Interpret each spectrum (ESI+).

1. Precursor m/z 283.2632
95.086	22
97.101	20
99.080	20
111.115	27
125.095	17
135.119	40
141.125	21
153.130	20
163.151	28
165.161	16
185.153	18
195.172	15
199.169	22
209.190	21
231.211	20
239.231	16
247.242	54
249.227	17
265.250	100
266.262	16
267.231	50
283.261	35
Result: Composition C18H35O2+; not identified further. tR 386 s.

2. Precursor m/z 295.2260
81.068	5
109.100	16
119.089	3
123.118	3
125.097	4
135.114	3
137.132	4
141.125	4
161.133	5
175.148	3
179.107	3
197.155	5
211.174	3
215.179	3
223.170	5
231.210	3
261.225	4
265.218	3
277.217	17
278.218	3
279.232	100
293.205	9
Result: Composition C18H31O3+; not identified further. tR 377 s.

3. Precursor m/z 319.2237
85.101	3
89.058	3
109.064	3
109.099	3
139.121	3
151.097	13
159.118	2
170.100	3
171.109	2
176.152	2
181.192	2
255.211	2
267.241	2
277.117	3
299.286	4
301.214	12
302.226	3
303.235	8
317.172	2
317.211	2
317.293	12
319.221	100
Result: Neutral losses: H2O to 301.214. Small ions: 85.101 C6H13+. No formula scored well. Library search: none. tR 379 s.

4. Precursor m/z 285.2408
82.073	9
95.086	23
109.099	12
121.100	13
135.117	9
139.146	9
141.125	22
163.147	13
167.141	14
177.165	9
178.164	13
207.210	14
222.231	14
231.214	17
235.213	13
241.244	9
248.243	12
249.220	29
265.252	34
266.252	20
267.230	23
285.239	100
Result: Neutral losses: H2O to 267.230, 2 H2O to 249.220. Small ions: 95.086 C7H11+. No formula scored well. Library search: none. tR 383 s.

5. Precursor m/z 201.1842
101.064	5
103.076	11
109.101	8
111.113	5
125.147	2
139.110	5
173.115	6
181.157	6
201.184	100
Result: C12H25O2+; most likely C12H24O2 as [M+H]+. No structure assigned. tR 375 s.

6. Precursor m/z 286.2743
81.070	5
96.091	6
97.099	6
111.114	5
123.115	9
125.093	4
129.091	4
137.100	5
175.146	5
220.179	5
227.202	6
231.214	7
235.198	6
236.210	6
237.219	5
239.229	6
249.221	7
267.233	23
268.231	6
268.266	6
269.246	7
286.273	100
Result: Best ion formula, uncertain: C17H36NO2+. tR 378 s.

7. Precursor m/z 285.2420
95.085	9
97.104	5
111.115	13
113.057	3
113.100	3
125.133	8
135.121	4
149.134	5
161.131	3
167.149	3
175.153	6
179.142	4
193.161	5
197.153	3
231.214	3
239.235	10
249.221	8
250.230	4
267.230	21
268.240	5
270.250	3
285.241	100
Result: Composition C17H33O3+; not identified further. tR 376 s.

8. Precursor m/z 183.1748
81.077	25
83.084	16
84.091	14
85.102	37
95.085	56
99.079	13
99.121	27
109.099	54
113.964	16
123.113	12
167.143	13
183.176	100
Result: Composition C12H23O+; not identified further. This scan alone may not settle the call. tR 377 s.

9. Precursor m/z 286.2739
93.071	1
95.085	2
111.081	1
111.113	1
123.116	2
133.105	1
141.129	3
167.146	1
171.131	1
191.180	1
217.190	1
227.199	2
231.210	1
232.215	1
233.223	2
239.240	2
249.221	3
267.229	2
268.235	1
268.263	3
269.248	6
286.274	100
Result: C17H36NO2+; most likely C17H35NO2 as [M+H]+. No structure assigned. tR 386 s.

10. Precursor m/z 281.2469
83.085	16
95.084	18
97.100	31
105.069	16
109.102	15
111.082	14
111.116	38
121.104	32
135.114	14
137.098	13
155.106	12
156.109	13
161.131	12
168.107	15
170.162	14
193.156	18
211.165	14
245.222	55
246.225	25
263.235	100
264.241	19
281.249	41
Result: Composition C18H33O2+; not identified further. This scan alone may not settle the call. tR 376 s.
Peak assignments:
  m/z 83.085 C6H11+ loss of C12H22O2
  m/z 95.084 C7H11+ loss of C11H22O2
  m/z 97.100 C7H13+ loss of C11H20O2
  m/z 105.069 C8H9+ loss of C10H24O2
  m/z 109.102 C8H13+ loss of C10H20O2
  m/z 111.082 C7H11O+ loss of C11H22O
  m/z 111.116 C8H15+ loss of C10H18O2
  m/z 155.106 C9H15O2+ loss of C9H18
  m/z 263.235 C18H31O+ loss of H2O
  m/z 281.249 C18H33O2+ (precursor)

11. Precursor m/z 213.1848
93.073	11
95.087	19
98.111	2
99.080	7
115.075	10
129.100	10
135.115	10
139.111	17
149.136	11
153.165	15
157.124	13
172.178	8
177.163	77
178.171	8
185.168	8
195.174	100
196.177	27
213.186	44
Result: C13H25O2+; most likely C13H24O2 as [M+H]+. No structure assigned. Class: Lactones. tR 376 s.
Peak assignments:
  m/z 95.087 C7H11+ loss of C6H14O2
  m/z 99.080 C6H11O+ loss of C7H14O
  m/z 115.075 C6H11O2+ loss of C7H14
  m/z 139.111 C9H15O+ loss of C4H10O
  m/z 177.163 C13H21+ loss of 2 H2O
  m/z 195.174 C13H23O+ loss of H2O
  m/z 213.186 C13H25O2+ (precursor)
Structure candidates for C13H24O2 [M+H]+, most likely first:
  delta-Tridecalactone, CCCCCCCCC1CCCC(=O)O1, p=0.06
  8-hexyloxocan-2-one, CCCCCCC1CCCCCC(=O)O1, p=0.05
  5-nonyloxolan-2-one, CCCCCCCCCC1CCC(=O)O1, p=0.04
  6-hexyl-5,5-dimethyloxan-2-one, CCCCCCC1OC(=O)CCC1(C)C, p=0.03
  other, p=0.82

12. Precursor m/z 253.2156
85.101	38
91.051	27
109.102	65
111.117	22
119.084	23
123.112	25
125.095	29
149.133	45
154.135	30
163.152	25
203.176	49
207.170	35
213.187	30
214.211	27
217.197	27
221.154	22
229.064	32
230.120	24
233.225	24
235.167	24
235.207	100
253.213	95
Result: Small ions: 149.133 C11H17+, 111.117 C8H15+, 109.102 C8H13+, 85.101 C6H13+. No formula scored well. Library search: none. tR 375 s.

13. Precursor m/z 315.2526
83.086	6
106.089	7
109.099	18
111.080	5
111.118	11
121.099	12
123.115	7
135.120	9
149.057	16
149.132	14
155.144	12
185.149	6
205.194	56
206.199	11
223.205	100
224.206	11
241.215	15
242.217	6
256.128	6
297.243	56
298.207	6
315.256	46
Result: A weak lead: MG 15:1, C18H34O4, [M+H]+. tR 383 s.
Peak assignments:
  m/z 83.086 C6H11+
  m/z 111.080 C7H11O+
  m/z 111.118 C8H15+
  m/z 149.132 C11H17+ loss of C7H18O4
  m/z 155.144 C10H19O+ loss of C8H16O3
  m/z 205.194 C15H25+ loss of C3H10O4
  m/z 223.205 C15H27O+ loss of C3H8O3
  m/z 241.215 C15H29O2+ loss of C3H6O2
  m/z 297.243 C18H33O3+ loss of H2O
  m/z 315.256 C18H35O4+ (precursor)

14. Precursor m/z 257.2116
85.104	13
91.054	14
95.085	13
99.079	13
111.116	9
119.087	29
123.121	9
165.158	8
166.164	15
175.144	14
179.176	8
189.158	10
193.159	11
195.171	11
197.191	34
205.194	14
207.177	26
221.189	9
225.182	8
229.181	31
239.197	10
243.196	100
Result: Best ion formula, uncertain: C15H29O3+. tR 376 s.
Peak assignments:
  m/z 91.054 C7H7+ loss of C8H22O3
  m/z 95.085 C7H11+ loss of C8H18O3
  m/z 99.079 C6H11O+ loss of C9H18O2
  m/z 111.116 C8H15+ loss of C7H14O3
  m/z 193.159 C13H21O+ loss of C2H8O2
  m/z 197.191 C13H25O+ loss of C2H4O2
  m/z 221.189 C15H25O+ loss of 2 H2O
  m/z 229.181 C13H25O3+ loss of C2H4
  m/z 243.196 C14H27O3+ loss of CH2
Structure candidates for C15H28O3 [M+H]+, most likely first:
  Methyl 13-oxotetradecanoate, COC(=O)CCCCCCCCCCCC(C)=O, p=0.05
  Lyngbic acid, CCCCCCCC(CC=CCCC(=O)O)OC, p=0.04
  Tetradecanoic acid, 7-oxo-, methyl ester, CCCCCCCC(=O)CCCCCC(=O)OC, p=0.03
  other, p=0.88

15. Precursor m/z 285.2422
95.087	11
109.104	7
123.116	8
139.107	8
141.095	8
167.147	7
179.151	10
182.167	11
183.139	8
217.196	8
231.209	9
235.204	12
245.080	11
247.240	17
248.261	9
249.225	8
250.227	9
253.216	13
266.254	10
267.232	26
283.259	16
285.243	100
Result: Best ion formula, uncertain: C17H33O3+. tR 380 s.

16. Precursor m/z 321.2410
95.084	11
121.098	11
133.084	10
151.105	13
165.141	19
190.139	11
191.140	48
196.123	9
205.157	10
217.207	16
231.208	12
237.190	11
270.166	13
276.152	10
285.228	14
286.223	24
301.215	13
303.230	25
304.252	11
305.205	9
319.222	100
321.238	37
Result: Composition C20H33O3+; not identified further. Much of the strong signal is not assigned to this ion. tR 385 s.

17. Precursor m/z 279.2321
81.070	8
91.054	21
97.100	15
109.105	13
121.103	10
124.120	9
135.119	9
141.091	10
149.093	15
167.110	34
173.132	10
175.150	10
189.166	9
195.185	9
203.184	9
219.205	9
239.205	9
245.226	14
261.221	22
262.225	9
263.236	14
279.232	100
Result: Composition C18H31O2+; not identified further. tR 375 s.

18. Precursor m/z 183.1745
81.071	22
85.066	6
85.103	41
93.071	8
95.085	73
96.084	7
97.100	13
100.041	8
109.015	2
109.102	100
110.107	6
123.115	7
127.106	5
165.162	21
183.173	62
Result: [M+H-H2O]+ of C12H24O2; a weak lead is Dodecanoic acid, CCCCCCCCCCCC(=O)O or something close to it. tR 377 s.
Peak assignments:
  m/z 81.071 C6H9+ loss of C6H14O
  m/z 93.071 C7H9+ loss of C5H14O
  m/z 95.085 C7H11+ loss of C5H12O
  m/z 97.100 C7H13+ loss of C5H10O
  m/z 109.102 C8H13+ loss of C4H10O
  m/z 183.173 C12H23O+ (precursor)
Structure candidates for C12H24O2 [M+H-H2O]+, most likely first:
  Dodecanoic acid, CCCCCCCCCCCC(=O)O, p=0.62
  other, p=0.38

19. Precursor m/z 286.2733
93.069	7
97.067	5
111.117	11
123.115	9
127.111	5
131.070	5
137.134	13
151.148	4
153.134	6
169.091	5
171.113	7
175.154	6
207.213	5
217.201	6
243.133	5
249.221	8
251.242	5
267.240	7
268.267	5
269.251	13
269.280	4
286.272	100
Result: Composition C17H36NO2+; not identified further. tR 381 s.

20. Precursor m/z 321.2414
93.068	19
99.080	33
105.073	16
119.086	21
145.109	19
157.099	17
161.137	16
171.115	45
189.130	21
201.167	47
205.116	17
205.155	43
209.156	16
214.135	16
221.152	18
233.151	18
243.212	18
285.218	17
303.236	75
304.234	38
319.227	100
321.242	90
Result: Composition C20H33O3+; not identified further. Much of the strong signal is not assigned to this ion. tR 383 s.

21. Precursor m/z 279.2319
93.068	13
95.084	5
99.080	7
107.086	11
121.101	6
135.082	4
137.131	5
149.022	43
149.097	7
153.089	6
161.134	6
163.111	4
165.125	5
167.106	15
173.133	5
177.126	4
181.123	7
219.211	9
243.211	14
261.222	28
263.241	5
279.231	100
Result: Composition C18H31O2+; not identified further. tR 379 s.
Peak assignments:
  m/z 95.084 C7H11+ loss of C11H20O2
  m/z 99.080 C6H11O+ loss of C12H20O
  m/z 107.086 C8H11+ loss of C10H20O2
  m/z 121.101 C9H13+ loss of C9H18O2
  m/z 149.097 C10H13O+ loss of C8H18O
  m/z 163.111 C11H15O+ loss of C7H16O
  m/z 167.106 C10H15O2+ loss of C8H16
  m/z 181.123 C11H17O2+ loss of C7H14
  m/z 219.211 C16H27+ loss of C2H4O2
  m/z 243.211 C18H27+ loss of 2 H2O
  m/z 261.222 C18H29O+ loss of H2O
  m/z 279.231 C18H31O2+ (precursor)

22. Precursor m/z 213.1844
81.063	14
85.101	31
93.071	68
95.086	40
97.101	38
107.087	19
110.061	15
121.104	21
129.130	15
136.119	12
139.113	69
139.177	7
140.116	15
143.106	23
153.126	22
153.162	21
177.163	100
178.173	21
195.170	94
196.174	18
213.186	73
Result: C13H25O2+; most likely C13H24O2 as [M+H]+. No structure assigned. tR 375 s.

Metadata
Organism: Homo sapiens
Acquired on: maXis
Preparation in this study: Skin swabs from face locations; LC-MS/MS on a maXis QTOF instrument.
Time: day 14, 84 hours after use
Treatment: Colgate facial cleanser
Material: facial skin swab
Study: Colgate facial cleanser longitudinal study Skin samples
